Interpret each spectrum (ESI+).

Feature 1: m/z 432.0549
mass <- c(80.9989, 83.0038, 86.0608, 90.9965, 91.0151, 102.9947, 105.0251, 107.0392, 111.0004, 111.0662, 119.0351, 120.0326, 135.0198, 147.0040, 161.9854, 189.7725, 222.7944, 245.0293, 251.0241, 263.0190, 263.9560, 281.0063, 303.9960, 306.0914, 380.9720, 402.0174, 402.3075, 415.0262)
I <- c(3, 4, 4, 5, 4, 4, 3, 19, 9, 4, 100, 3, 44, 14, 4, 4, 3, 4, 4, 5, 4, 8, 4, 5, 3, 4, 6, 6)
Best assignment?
Formula candidates: C11H18N3O13S+ (89% of fragment height). Observed at 243 s.

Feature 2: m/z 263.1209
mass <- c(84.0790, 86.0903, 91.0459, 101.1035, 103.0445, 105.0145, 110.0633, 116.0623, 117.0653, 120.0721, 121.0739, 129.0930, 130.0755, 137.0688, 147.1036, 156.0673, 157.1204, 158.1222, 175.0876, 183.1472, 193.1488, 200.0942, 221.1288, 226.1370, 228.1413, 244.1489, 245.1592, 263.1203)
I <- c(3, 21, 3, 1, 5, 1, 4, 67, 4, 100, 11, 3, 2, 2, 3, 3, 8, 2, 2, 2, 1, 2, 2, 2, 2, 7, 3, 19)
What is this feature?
Formula candidates: C14H19N2OS+ (52% of fragment height). Observed at 128 s.

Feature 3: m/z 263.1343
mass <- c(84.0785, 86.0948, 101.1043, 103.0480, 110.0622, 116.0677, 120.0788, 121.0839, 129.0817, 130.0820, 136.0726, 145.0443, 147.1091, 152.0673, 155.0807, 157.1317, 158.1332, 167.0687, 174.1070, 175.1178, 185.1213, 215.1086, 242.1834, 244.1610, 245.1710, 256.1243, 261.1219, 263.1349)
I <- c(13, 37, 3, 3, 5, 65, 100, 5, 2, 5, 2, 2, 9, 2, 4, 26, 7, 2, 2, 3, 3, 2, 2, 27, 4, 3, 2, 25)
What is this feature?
Small ions: 86.0948 C5H12N+. Formula candidates: C9H19N4O5+ (56% of fragment height). Observed at 125 s.

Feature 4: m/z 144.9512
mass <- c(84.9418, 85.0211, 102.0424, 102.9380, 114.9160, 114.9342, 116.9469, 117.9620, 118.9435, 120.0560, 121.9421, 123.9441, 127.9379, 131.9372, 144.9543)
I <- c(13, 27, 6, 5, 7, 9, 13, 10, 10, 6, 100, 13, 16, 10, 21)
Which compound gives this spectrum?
Likely inorganic or metal-containing ion. A better scan would help confirm this. Observed at 432 s.

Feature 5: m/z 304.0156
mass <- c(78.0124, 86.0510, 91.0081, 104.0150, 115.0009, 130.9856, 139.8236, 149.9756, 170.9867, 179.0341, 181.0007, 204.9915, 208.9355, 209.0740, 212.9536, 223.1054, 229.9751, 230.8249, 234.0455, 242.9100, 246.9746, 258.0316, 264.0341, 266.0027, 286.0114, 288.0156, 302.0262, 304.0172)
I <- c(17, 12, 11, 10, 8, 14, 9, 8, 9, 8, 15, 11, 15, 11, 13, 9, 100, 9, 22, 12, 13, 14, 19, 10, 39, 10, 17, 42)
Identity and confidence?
Neutral losses: C3H9NO2 to 212.9536. Small ions: 115.0009 C4H3O4+. Observed at 203 s.

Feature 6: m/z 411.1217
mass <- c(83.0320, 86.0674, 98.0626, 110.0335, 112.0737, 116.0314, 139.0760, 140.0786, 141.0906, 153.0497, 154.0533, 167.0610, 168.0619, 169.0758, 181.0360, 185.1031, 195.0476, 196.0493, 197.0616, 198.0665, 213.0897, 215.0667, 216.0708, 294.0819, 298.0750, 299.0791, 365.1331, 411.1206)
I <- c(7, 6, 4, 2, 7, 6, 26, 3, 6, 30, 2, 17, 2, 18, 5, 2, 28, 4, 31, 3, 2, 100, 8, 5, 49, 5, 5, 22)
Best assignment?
Formula candidates: C18H23N2O7S+ (87% of fragment height). Observed at 147 s.

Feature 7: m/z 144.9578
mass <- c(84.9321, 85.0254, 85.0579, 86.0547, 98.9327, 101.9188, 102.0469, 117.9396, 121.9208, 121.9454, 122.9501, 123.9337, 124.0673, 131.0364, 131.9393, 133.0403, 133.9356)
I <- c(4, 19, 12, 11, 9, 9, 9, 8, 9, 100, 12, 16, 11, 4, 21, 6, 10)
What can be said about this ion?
Likely inorganic or metal-containing ion. A better scan would help confirm this. Observed at 458 s.

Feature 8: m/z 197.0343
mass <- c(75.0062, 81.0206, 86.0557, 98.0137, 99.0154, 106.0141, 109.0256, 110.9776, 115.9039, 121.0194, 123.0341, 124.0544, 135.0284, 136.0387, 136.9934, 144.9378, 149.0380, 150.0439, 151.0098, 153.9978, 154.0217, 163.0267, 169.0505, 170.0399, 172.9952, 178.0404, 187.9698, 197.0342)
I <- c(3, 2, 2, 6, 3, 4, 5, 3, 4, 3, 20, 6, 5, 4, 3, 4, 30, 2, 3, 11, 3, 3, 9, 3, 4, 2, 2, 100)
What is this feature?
Neutral losses: C2H2O3 to 123.0341. Observed at 185 s.

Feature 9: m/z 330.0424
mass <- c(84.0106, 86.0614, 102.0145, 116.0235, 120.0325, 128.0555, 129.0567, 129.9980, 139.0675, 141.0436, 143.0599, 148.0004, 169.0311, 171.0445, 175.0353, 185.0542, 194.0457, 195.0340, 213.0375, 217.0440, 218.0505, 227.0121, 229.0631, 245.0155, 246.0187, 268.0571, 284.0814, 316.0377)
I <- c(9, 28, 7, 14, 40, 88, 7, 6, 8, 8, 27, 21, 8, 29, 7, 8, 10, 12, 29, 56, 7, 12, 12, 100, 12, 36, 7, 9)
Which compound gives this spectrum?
Small ions: 86.0614 C4H8NO+. Observed at 152 s.

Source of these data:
Study organism: Escherichia coli
Mass spectrometer: maXis 4G
Material: culture supernatant
Extract: solid-phase extraction, methanol eluate
Medium: tryptic soy broth
Study: AMG Bloom Attack
Repository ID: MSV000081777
